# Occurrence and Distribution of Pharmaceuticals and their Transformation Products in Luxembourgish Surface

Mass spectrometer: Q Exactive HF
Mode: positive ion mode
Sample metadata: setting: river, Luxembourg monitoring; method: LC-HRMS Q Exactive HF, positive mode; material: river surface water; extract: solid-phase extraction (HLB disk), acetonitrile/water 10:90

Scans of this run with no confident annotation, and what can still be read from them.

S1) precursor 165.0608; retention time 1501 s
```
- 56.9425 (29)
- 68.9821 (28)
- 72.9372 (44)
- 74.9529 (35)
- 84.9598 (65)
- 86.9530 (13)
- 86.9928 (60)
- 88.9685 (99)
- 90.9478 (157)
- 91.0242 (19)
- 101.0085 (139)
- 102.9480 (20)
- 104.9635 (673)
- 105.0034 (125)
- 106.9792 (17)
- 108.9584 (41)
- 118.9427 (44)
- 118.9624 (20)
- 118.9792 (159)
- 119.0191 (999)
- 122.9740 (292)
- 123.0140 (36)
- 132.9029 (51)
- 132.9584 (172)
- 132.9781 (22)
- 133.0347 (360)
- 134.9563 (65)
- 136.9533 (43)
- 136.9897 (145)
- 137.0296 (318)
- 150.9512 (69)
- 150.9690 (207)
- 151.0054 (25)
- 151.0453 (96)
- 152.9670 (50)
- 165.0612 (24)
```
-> Likely magnesium adduct ion: MgC4H13O5+. A better scan would help confirm this. Confidence 0.78.

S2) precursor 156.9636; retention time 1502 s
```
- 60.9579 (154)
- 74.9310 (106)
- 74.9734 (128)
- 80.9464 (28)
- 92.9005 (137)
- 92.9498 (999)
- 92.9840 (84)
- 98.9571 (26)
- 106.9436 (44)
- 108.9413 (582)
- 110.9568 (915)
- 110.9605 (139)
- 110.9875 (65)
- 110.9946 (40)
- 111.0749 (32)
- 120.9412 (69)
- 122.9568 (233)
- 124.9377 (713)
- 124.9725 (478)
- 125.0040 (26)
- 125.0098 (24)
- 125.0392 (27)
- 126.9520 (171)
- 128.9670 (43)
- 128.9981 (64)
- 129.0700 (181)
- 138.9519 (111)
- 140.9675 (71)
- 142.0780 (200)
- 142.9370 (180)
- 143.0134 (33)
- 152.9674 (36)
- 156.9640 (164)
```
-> Likely inorganic or metal-containing ion. Confidence 0.80.

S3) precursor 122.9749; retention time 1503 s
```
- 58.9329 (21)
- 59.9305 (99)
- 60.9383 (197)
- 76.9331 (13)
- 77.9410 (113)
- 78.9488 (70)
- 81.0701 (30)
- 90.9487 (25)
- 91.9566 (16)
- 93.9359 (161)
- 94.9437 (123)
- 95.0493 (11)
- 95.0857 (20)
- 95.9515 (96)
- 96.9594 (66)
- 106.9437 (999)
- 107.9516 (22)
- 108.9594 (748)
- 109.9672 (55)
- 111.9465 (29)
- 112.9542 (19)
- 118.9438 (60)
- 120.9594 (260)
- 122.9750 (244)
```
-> Likely inorganic or metal-containing ion. Confidence 0.80.
